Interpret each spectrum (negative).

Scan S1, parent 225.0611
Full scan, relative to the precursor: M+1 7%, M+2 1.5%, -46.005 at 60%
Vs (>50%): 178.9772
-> Best ion formula, uncertain: C7H13O8-. A better scan would help confirm this. Some main peaks are unassigned, so the spectrum may be mixed. RT = 23.2 min Collision energy 35.

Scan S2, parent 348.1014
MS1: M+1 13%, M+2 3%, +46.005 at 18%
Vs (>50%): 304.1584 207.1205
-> Best ion formula, uncertain: C16H18N3O4S-. A better scan would help confirm this. Some main peaks are unassigned, so the spectrum may be mixed. RT = 23.3 min Collision energy 35.

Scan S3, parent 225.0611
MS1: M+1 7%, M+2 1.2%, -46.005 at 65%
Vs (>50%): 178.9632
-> Best ion formula, uncertain: C7H13O8-. A better scan would help confirm this. Some main peaks are unassigned, so the spectrum may be mixed. RT = 23.4 min Collision energy 35.

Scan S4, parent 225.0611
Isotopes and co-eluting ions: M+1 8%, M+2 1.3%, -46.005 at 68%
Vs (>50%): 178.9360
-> Best ion formula, uncertain: C7H13O8-. Some main peaks are unassigned, so the spectrum may be mixed. RT = 23.3 min Collision energy 35.

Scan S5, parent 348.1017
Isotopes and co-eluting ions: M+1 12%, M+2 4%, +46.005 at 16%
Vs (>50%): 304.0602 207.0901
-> Tentatively Ampicillin, CC1(C)SC2C(NC(=O)C(N)c3ccccc3)C(=O)N2C1C(=O)O or a related isomer (C16H19N3O4S, [M-H]-). A better scan would help confirm this. RT = 23.2 min Collision energy 35.
Ranked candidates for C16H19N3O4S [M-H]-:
Ampicillin, CC1(C)SC2C(NC(=O)C(N)c3ccccc3)C(=O)N2C1C(=O)O, p=0.68
Penicillin T, CC1(C)SC2C(NC(=O)Cc3ccc(N)cc3)C(=O)N2C1C(=O)O, p=0.03
other, p=0.29

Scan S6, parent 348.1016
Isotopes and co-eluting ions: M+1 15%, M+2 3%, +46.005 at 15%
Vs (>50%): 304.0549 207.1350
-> Best ion formula, uncertain: C16H18N3O4S-. A better scan would help confirm this. Some main peaks are unassigned, so the spectrum may be mixed. RT = 23.4 min Collision energy 35.

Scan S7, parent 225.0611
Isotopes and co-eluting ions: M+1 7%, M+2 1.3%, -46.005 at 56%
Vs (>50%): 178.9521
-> Best ion formula, uncertain: C7H13O8-. A better scan would help confirm this. Some main peaks are unassigned, so the spectrum may be mixed. RT = 23.2 min Collision energy 35.

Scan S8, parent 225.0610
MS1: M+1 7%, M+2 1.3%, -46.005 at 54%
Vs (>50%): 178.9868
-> Best ion formula, uncertain: C7H13O8-. A better scan would help confirm this. Some main peaks are unassigned, so the spectrum may be mixed. RT = 23.3 min Collision energy 35.

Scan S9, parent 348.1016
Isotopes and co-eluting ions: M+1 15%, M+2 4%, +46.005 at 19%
Vs (>50%): 304.0575 207.0838 [C12H15OS-]
-> Tentatively Ampicillin, CC1(C)SC2C(NC(=O)C(N)c3ccccc3)C(=O)N2C1C(=O)O or a related isomer (C16H19N3O4S, [M-H]-). A better scan would help confirm this. RT = 23.2 min Collision energy 35.
Ranked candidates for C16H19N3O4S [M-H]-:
Ampicillin, CC1(C)SC2C(NC(=O)C(N)c3ccccc3)C(=O)N2C1C(=O)O, p=0.68
Penicillin T, CC1(C)SC2C(NC(=O)Cc3ccc(N)cc3)C(=O)N2C1C(=O)O, p=0.03
other, p=0.29

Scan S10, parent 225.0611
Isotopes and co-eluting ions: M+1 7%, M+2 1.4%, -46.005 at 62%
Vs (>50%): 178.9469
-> Best ion formula, uncertain: C7H13O8-. A better scan would help confirm this. Some main peaks are unassigned, so the spectrum may be mixed. RT = 23.3 min Collision energy 35.

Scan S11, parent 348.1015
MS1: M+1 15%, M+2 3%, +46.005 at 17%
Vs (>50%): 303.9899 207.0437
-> Tentatively Ampicillin, CC1(C)SC2C(NC(=O)C(N)c3ccccc3)C(=O)N2C1C(=O)O or a related isomer (C16H19N3O4S, [M-H]-). A better scan would help confirm this. RT = 23.3 min Collision energy 35.
Ranked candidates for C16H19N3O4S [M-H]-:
Ampicillin, CC1(C)SC2C(NC(=O)C(N)c3ccccc3)C(=O)N2C1C(=O)O, p=0.68
Penicillin T, CC1(C)SC2C(NC(=O)Cc3ccc(N)cc3)C(=O)N2C1C(=O)O, p=0.03
other, p=0.29

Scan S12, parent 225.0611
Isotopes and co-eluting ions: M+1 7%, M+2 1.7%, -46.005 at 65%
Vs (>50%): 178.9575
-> Best ion formula, uncertain: C7H13O8-. Some main peaks are unassigned, so the spectrum may be mixed. RT = 23.3 min Collision energy 35.

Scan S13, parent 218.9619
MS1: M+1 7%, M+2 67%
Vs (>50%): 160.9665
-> Composition C8H5Cl2O3-; not identified further. A better scan would help confirm this. Some main peaks are unassigned, so the spectrum may be mixed. RT = 23.2 min Collision energy 35.

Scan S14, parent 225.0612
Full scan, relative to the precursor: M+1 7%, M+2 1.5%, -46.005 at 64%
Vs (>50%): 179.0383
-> Best ion formula, uncertain: C7H13O8-. A better scan would help confirm this. Some main peaks are unassigned, so the spectrum may be mixed. RT = 23.2 min Collision energy 35.

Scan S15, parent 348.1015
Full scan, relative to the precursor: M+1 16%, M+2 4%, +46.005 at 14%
Vs (>50%): 304.1410 207.0490 [C11H11O2S-]
-> Tentatively Ampicillin, CC1(C)SC2C(NC(=O)C(N)c3ccccc3)C(=O)N2C1C(=O)O or a related isomer (C16H19N3O4S, [M-H]-). A better scan would help confirm this. RT = 23.3 min Collision energy 35.
Ranked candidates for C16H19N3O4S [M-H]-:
Ampicillin, CC1(C)SC2C(NC(=O)C(N)c3ccccc3)C(=O)N2C1C(=O)O, p=0.68
Penicillin T, CC1(C)SC2C(NC(=O)Cc3ccc(N)cc3)C(=O)N2C1C(=O)O, p=0.03
other, p=0.29

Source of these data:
Listed for the study as a whole: Jatropha curcas, blank sample
Mass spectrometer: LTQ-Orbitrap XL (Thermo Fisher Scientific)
Run details: isolate: KDRI2022_SE15_JC0003; organism: Jatropha curcas; tissue: fruit; dev stage: stage 3
Dataset: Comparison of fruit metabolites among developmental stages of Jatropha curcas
